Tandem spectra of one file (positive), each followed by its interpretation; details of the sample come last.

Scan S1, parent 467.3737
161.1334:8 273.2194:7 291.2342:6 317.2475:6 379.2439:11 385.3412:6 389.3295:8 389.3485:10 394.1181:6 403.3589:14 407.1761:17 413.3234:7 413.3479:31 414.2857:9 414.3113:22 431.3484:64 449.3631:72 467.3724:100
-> Ion formula probably C28H51O5+. A better scan would help confirm this. tR 75 s.

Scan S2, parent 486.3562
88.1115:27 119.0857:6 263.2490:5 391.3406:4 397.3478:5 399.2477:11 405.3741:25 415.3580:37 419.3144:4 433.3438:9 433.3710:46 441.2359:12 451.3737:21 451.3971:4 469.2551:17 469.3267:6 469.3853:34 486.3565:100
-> Mass differences fit NH3 to 469.3267. Low-mass fragments fit 119.0857 C9H11+, 88.1115 C5H14N+. tR 75 s.

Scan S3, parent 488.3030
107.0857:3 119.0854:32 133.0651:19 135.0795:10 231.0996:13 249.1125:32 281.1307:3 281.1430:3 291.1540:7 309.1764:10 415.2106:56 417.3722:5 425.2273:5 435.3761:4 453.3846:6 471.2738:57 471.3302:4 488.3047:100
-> Mass differences fit NH3 to 471.2738. Low-mass fragments fit 119.0854 C9H11+, 107.0857 C8H11+. tR 75 s.

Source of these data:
Run type: pooled QC
Data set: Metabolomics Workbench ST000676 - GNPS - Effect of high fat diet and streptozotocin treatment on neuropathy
